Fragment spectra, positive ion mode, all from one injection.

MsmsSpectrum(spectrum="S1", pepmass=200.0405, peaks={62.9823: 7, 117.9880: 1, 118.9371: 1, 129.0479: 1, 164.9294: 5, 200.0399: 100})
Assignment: Reads as inorganic or metal-containing ion. Retention 0.4 min. CE 40.

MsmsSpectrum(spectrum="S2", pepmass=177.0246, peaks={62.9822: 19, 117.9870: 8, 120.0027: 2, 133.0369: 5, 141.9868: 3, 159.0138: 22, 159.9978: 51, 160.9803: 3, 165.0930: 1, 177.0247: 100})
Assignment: Precursor loses NH3 to 159.9978, H2O to 159.0138. Formula: undetermined. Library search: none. Retention 0.4 min. CE 40.

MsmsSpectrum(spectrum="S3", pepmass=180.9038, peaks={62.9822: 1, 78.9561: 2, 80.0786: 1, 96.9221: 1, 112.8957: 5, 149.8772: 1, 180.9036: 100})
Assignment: Reads as inorganic or metal-containing ion. Retention 0.5 min. CE 40.

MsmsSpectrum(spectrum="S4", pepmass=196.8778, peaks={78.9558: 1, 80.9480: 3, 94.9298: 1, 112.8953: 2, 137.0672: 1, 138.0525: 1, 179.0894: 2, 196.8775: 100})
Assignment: Reads as inorganic or metal-containing ion. Retention 0.5 min. CE 40.

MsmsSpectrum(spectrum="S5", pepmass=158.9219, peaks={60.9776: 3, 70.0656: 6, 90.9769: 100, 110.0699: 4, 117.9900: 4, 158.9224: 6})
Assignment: Reads as inorganic or metal-containing ion. Retention 0.5 min. CE 40.

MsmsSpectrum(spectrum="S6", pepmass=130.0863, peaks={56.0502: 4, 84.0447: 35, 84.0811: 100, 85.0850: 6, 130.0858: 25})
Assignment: [M+H]+ of C6H11NO2; best candidate, uncertain: Pipecolic acid, O=C(O)C1CCCCN1. Retention 0.5 min. CE 40.
Annotated peaks: 84.0447 C4H6NO+; 84.0811 C5H10N+; 130.0858 C6H12NO2+ (precursor)
Chance of each structure for C6H11NO2 [M+H]+: Pipecolic acid, O=C(O)C1CCCCN1 70%; other 30%

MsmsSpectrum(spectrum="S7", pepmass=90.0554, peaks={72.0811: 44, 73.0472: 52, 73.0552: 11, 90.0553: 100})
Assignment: Reads as siloxane background ion. This scan alone may not settle the call. Retention 0.5 min. CE 40.

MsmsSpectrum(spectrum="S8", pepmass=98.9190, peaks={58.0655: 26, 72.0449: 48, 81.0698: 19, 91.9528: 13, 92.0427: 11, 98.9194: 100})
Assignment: Formula: undetermined. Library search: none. Retention 0.5 min. CE 40.

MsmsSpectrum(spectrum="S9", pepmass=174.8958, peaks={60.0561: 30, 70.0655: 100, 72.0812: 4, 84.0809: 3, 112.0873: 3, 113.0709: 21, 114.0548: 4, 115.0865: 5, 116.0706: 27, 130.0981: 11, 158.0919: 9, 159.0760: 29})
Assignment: Formula: undetermined. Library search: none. The spectrum may be mixed. Retention 0.5 min. CE 40.

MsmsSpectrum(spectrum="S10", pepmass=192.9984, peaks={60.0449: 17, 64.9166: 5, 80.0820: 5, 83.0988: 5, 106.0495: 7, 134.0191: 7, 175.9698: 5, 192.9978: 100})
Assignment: Tentative composition C4H7KN2NaO3+. Another ion of the same compound would help confirm this. Retention 0.5 min. CE 40.

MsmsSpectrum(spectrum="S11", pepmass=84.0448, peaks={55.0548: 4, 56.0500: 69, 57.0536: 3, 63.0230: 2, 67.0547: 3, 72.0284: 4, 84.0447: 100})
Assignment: Precursor loses CO to 56.0500. Small ions: 56.0500 C3H6N+. Formula: undetermined. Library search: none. The spectrum may be mixed. Retention 0.5 min. CE 40.

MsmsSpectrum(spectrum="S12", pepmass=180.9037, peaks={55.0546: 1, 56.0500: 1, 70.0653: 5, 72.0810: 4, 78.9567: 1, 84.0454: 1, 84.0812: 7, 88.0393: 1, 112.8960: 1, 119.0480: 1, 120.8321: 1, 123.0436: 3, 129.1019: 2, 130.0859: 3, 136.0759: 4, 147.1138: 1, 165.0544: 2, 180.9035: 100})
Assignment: Reads as inorganic or metal-containing ion. This scan alone may not settle the call. Retention 0.5 min. CE 40.

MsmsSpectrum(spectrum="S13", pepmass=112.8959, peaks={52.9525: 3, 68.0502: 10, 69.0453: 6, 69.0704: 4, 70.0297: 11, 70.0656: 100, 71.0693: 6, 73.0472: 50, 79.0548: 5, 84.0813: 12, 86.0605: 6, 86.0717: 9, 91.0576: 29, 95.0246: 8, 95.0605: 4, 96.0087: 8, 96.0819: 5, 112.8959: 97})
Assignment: Formula: undetermined. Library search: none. Retention 0.5 min. CE 40.

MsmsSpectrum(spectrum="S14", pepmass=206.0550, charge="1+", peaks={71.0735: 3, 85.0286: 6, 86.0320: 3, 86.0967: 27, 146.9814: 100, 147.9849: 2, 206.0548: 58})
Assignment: Likely Phosphocholine, C[N+](C)(C)CCOP(=O)([O-])O (C5H14NO4P, [M+Na]+). Class: Organic phosphoric acids and derivatives. Retention 0.5 min. CE 40.
Annotated peaks: 86.0967 C5H12N+; 146.9814 C2H5NaO4P+; 206.0548 C5H14NNaO4P+ (precursor)
Chance of each structure for C5H14NO4P [M+Na]+: Phosphocholine, C[N+](C)(C)CCOP(=O)([O-])O 90%; other 10%

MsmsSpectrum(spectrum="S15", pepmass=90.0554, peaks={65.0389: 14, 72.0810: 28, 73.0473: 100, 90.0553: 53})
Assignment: Reads as siloxane background ion. Retention 0.5 min. CE 40.

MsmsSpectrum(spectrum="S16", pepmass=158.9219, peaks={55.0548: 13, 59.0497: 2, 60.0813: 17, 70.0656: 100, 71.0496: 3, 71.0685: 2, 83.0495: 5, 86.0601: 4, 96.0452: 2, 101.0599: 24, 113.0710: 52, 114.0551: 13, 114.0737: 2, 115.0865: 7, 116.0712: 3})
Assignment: Reads as inorganic or metal-containing ion. This scan alone may not settle the call. The spectrum may be mixed. Retention 0.5 min. CE 40.

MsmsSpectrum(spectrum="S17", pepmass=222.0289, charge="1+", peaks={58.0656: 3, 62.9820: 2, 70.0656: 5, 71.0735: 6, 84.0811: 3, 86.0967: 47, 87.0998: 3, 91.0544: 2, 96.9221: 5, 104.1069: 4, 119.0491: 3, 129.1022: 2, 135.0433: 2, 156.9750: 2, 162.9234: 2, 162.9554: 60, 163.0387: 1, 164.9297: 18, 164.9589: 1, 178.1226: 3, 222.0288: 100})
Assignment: Likely Phosphocholine, C[N+](C)(C)CCOP(=O)([O-])O (C5H14NO4P, [M+K]+). Retention 0.5 min. CE 40.
Annotated peaks: 58.0656 C3H8N+ dimethyliminium; 70.0656 C4H8N+; 84.0811 C5H10N+; 86.0967 C5H12N+; 104.1069 C5H14NO+ choline; 162.9554 C2H5KO4P+; 222.0288 C5H14KNO4P+ (precursor)
Chance of each structure for C5H14NO4P [M+K]+: Phosphocholine, C[N+](C)(C)CCOP(=O)([O-])O 88%; other 12%

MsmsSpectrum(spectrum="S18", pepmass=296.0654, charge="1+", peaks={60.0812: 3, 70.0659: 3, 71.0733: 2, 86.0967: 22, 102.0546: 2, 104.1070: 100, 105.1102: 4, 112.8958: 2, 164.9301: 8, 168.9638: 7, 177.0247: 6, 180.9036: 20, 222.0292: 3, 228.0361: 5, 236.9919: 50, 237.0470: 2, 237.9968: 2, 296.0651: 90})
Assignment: Likely Glycero-3-phosphocholine, C[N+](C)(C)CCOP(=O)([O-])OCC(O)CO (C8H20NO6P, [M+K]+). Retention 0.5 min. CE 40.
Annotated peaks: 86.0967 C5H12N+; 104.1070 C5H14NO+ choline; 236.9919 C5H11KO6P+; 296.0651 C8H20KNO6P+ (precursor)
Chance of each structure for C8H20NO6P [M+K]+: Glycero-3-phosphocholine, C[N+](C)(C)CCOP(=O)([O-])OCC(O)CO 88%; other 12%

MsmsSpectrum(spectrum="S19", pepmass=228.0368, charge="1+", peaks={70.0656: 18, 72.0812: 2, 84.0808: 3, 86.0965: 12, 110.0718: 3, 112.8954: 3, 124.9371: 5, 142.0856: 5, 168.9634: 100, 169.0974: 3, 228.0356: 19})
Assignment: Reads as inorganic or metal-containing ion. Retention 0.5 min. CE 40.

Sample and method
Species: Homo sapiens
Acquired on: Thermo Q Exactive HF-X Orbitrap
This injection: genotype: non-targeting control shRNA; strain: SNU-668 Erastin-resistant; material: gastric cancer cells; method: positive ion mode; sample source: NC6; treatment: Control
Data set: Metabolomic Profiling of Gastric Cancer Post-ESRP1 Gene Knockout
